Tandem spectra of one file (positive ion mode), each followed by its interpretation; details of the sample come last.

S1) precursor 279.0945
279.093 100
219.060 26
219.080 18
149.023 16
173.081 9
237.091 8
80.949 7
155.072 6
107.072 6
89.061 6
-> Tentative composition C18H16OP+. Retention time: 275 s.

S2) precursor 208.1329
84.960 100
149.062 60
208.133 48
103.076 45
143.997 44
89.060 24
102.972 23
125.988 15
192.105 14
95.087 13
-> Tentative composition C12H18NO2+. Much of the strong signal is not assigned to this ion. Retention time: 302 s.

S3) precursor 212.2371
97.102 100 C7H13+
212.237 84 C14H30N+ (precursor)
83.086 67 C6H11+
111.118 59 C8H15+
88.076 36
167.143 32
116.145 29 C7H18N+
149.134 21
111.082 17
99.082 15
-> Tentative composition C14H30N+. This spectrum alone may not be enough to confirm it. Estimated probability 0.74. Retention time: 273 s.
Possible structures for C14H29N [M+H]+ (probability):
tetradec-7-en-1-amine, CCCCCCC=CCCCCCCN (16%)
something else (84%)

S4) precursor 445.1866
119.086 100 C9H11+
149.062 14
133.067 13 C9H9O+
120.091 10
155.072 7 C8H11O3+
-> Ion C24H29O8+, likely [M+H]+ of C24H28O8; structure open. Estimated probability 0.75. Retention time: 262 s.

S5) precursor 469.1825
469.181 100 C24H30NaO8+ (precursor)
133.065 46 C9H9O+
319.115 16 C15H20NaO6+
451.183 15
423.184 8
452.182 4
453.186 3
134.068 3
207.153 2
106.070 2
-> Tentative composition C24H30NaO8+. A better scan would help confirm this. Estimated probability 0.83. Retention time: 274 s.
Possible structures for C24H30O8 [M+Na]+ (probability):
CC=Cc1cc(OC)c(OC(C)C(OC(C)=O)c2cc(OC)c(O)c(OC)c2)c(OC)c1 (10%)
something else (90%)

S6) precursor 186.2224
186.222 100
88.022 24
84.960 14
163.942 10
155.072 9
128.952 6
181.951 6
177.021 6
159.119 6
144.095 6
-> The ion is C12H28N+. Possibly formed in the source. Retention time: 299 s.

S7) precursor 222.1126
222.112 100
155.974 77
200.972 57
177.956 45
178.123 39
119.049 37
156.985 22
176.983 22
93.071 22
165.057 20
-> The ion is C12H16NO3+. Much of the strong signal is not assigned to this ion. Retention time: 269 s.

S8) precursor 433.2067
155.070 100 C8H11O3+
433.206 32 C20H33O10+ (precursor)
173.081 22 C8H13O4+
111.044 15 C6H7O2+
217.107 14 C10H17O5+
156.073 10
389.180 8 C18H29O9+
83.050 7 C5H7O+
127.075 5 C7H11O2+
129.055 4 C6H9O3+
-> [M+H]+ of C20H32O10; best candidate, uncertain: 1,4,7,14,17,20-hexaoxacyclohexacosane-8,13,21,26-tetrone, O=C1CCCCC(=O)OCCOCCOC(=O)CCCCC(=O)OCCOCCO1. Estimated probability 0.67. Retention time: 278 s.
Possible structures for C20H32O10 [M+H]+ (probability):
1,4,7,14,17,20-hexaoxacyclohexacosane-8,13,21,26-tetrone, O=C1CCCCC(=O)OCCOCCOC(=O)CCCCC(=O)OCCOCCO1 (67%)
something else (33%)

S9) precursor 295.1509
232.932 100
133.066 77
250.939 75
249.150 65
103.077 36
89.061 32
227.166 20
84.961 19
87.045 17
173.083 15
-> Small ions: 103.077 C5H11O2+, 89.061 C4H9O2+, 87.045 C4H7O2+. Retention time: 308 s.

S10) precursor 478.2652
200.237 100 C13H30N+
155.072 22
433.215 19
201.244 14
-> The ion is C22H40NO10+. A better scan would help confirm this. Estimated probability 0.96. Retention time: 273 s.

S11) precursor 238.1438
178.123 100 C11H16NO+
238.143 82 C13H20NO3+ (precursor)
179.126 13
89.060 7
136.112 5 C9H14N+
109.065 4 C7H9O+
-> Ion C13H20NO3+, likely [M+H]+ of C13H19NO3; structure open. Estimated probability 0.77. Retention time: 268 s.

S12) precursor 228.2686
228.268 100 C15H34N+ (precursor)
116.144 22 C7H18N+
117.147 2
-> The ion is C15H34N+. Estimated probability 1.00. Retention time: 281 s.

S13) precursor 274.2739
274.274 100 C16H36NO2+ (precursor)
88.076 7
256.264 6 C16H34NO+
106.087 4
232.932 3
102.093 3
210.224 2 C14H28N+
250.941 2
84.961 1
99.988 1
-> The ion is C16H36NO2+. A better scan would help confirm this. Estimated probability 0.94. Retention time: 297 s.

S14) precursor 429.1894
119.086 100 C9H11+
133.065 76 C9H9O+
135.082 11 C9H11O+
120.090 10
134.070 10
89.061 6
147.066 6 C6H11O4+
111.045 5 C6H7O2+
149.062 5
129.056 4 C6H9O3+
-> Tentative composition C24H29O7+. Estimated probability 0.88. Retention time: 286 s.

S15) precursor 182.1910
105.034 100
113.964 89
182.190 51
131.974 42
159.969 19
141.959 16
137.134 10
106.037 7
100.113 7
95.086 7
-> Tentative composition C12H24N+. Much of the strong signal is not assigned to this ion. Retention time: 283 s.

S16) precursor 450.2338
155.070 100 C8H11O3+
433.207 85 C20H33O10+
434.210 25
173.081 22 C8H13O4+
217.107 19 C10H17O5+
111.044 14 C6H7O2+
156.074 12
389.180 11 C18H29O9+
-> [M+NH4]+ of C20H32O10, probably 1,4,7,14,17,20-hexaoxacyclohexacosane-8,13,21,26-tetrone, O=C1CCCCC(=O)OCCOCCOC(=O)CCCCC(=O)OCCOCCO1. Estimated probability 0.74. Retention time: 302 s.
Possible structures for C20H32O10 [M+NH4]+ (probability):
1,4,7,14,17,20-hexaoxacyclohexacosane-8,13,21,26-tetrone, O=C1CCCCC(=O)OCCOCCOC(=O)CCCCC(=O)OCCOCCO1 (74%)
something else (26%)

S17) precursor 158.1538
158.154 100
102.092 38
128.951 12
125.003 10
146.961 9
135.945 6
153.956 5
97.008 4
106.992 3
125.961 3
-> Tentative composition C9H20NO+. Retention time: 260 s.

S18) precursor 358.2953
358.295 100 C20H40NO4+ (precursor)
312.295 20
198.225 14
128.144 12 C8H18N+
268.300 9 C18H38N+
313.299 7
182.193 6 C12H24N+
81.071 5 C6H9+
266.287 5 C18H36N+
103.077 4 C5H11O2+
-> The ion is C20H40NO4+. Estimated probability 0.94. Retention time: 290 s.

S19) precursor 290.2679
290.269 100 C16H36NO3+ (precursor)
242.248 40 C15H32NO+
122.081 8 C4H12NO3+
243.251 7
88.076 7 C4H10NO+
118.088 5 C5H12NO2+
242.225 3
272.262 2
84.961 2
-> Ion C16H36NO3+, likely [M+H]+ of C16H35NO3; structure open. Estimated probability 0.80. Retention time: 286 s.
Possible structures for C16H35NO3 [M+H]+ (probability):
N,N-bis(2-hydroxyethyl)dodecan-1-amine oxide, CCCCCCCCCCCC[N+]([O-])(CCO)CCO (46%)
something else (54%)

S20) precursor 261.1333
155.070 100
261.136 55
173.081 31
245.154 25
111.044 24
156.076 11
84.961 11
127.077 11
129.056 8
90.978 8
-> Probably not a sample metabolite as such: magnesium adduct ion, MgC12H19N3O2+. Estimated probability 0.65. Retention time: 263 s.

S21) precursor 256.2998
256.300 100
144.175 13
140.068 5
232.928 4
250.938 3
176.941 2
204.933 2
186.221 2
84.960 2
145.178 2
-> The ion is C17H38N+. A better scan would help confirm this. Retention time: 300 s.

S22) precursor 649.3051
155.070 100 C8H11O3+
217.107 34 C10H17O5+
173.081 24 C8H13O4+
649.308 20 C30H49O15+ (precursor)
111.046 19 C6H7O2+
156.074 11
83.051 6 C5H7O+
129.056 6 C6H9O3+
433.213 5
605.290 5
-> Tentative composition C30H49O15+. Estimated probability 0.66. Retention time: 293 s.
Possible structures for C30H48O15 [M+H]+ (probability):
O=C1CCCCC(=O)OCCOCCOC(=O)CCCCC(=O)OCCOCCOC(=O)CCCCC(=O)OCCOCCO1 (in silico) (22%)
something else (78%)

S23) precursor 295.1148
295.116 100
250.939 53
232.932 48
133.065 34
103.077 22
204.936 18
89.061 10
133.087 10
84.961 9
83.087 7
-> Tentative composition C13H20NaO6+. This spectrum alone may not be enough to confirm it. Retention time: 288 s.

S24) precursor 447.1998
119.086 100 C9H11+
133.065 99 C9H9O+
155.070 28 C8H11O3+
151.077 21 C9H11O2+
120.090 12
111.045 8 C6H7O2+
106.079 8
447.196 6
121.066 6 C8H9O+
83.050 6 C5H7O+
-> The ion is C24H31O8+. A better scan would help confirm this. Estimated probability 0.96. Retention time: 271 s.
Possible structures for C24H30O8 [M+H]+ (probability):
COc1ccc(C2OC3COC(c4ccc(C)c(C)c4)OC3C(C(O)CO)O2)cc1OC (12%)
COc1ccc(C2OCC3OC(c4ccc(C)c(C)c4)OC(C(O)CO)C3O2)cc1OC (8%)
something else (80%)

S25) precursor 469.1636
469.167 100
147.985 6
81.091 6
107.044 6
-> Tentative composition C24H30KO7+. This ion alone may not settle the call. Retention time: 304 s.

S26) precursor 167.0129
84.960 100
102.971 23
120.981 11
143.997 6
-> Reads as inorganic or metal-containing ion. Estimated probability 0.80. Retention time: 274 s.

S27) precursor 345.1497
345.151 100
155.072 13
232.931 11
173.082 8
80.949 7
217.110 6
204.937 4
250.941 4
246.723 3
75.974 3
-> Tentative composition C14H26NaO8+. This ion alone may not settle the call. Retention time: 270 s.

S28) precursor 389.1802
155.070 100 C8H11O3+
149.023 78 C8H5O3+
389.180 36 C18H29O9+ (precursor)
173.081 31 C8H13O4+
217.107 18 C10H17O5+
111.044 16 C6H7O2+
156.074 11
167.034 9 C8H7O4+
83.050 7 C5H7O+
127.075 5 C7H11O2+
-> [M+H]+ of C18H28O9; best candidate, uncertain: 1,4,7,14,17-pentaoxacyclotricosane-8,13,18,23-tetrone, O=C1CCCCC(=O)OCCOC(=O)CCCCC(=O)OCCOCCO1. Estimated probability 0.65. Retention time: 288 s.
Possible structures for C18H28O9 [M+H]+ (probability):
1,4,7,14,17-pentaoxacyclotricosane-8,13,18,23-tetrone, O=C1CCCCC(=O)OCCOC(=O)CCCCC(=O)OCCOCCO1 (65%)
something else (35%)

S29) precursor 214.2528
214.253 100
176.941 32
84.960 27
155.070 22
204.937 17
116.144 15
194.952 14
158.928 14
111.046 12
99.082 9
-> Tentative composition C14H32N+. This spectrum alone may not be enough to confirm it. Retention time: 305 s.

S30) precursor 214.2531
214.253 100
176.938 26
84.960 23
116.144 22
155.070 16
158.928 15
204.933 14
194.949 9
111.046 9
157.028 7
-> Tentative composition C14H32N+. A better scan would help confirm this. Retention time: 269 s.

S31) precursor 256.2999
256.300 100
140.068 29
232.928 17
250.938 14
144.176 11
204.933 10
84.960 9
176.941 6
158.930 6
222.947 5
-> Tentative composition C17H38N+. This spectrum alone may not be enough to confirm it. Retention time: 276 s.

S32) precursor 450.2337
155.070 100 C8H11O3+
433.206 80 C20H33O10+
434.210 22
173.081 22 C8H13O4+
217.107 17 C10H17O5+
111.044 13 C6H7O2+
156.074 10
389.180 7 C18H29O9+
83.051 5 C5H7O+
-> [M+NH4]+ of C20H32O10, probably 1,4,7,14,17,20-hexaoxacyclohexacosane-8,13,21,26-tetrone, O=C1CCCCC(=O)OCCOCCOC(=O)CCCCC(=O)OCCOCCO1. Estimated probability 0.74. Retention time: 275 s.
Possible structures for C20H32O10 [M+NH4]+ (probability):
1,4,7,14,17,20-hexaoxacyclohexacosane-8,13,21,26-tetrone, O=C1CCCCC(=O)OCCOCCOC(=O)CCCCC(=O)OCCOCCO1 (74%)
something else (26%)

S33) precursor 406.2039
389.180 100 C18H29O9+
155.070 91 C8H11O3+
173.081 38 C8H13O4+
390.185 25
217.109 23 C10H17O5+
242.288 16
111.045 7 C6H7O2+
83.050 5 C5H7O+
341.238 5
-> Tentatively 1,4,7,14,17-pentaoxacyclotricosane-8,13,18,23-tetrone, O=C1CCCCC(=O)OCCOC(=O)CCCCC(=O)OCCOCCO1 or a related isomer (C18H28O9, [M+NH4]+). Estimated probability 0.51. Retention time: 297 s.
Possible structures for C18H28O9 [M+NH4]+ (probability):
1,4,7,14,17-pentaoxacyclotricosane-8,13,18,23-tetrone, O=C1CCCCC(=O)OCCOC(=O)CCCCC(=O)OCCOCCO1 (36%)
something else (64%)

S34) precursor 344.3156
344.315 100 C20H42NO3+ (precursor)
280.300 61 C19H38N+
128.143 36 C8H18N+
298.315 21
281.307 21
155.072 17
173.083 17
203.110 16
232.931 6
250.940 5
-> Tentatively CCCCCCCCCCCCCCCCNC(C(=O)O)C(C)O or a related isomer (C20H41NO3, [M+H]+). Estimated probability 0.59. Retention time: 310 s.
Possible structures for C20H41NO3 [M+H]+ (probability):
CCCCCCCCCCCCCCCCNC(C(=O)O)C(C)O (59%)
CCCCCCCCCCCCCCCCCNC(CO)C(=O)O (18%)
something else (23%)

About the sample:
Sample origin: Homo sapiens
MS platform: Q Exactive
Preparation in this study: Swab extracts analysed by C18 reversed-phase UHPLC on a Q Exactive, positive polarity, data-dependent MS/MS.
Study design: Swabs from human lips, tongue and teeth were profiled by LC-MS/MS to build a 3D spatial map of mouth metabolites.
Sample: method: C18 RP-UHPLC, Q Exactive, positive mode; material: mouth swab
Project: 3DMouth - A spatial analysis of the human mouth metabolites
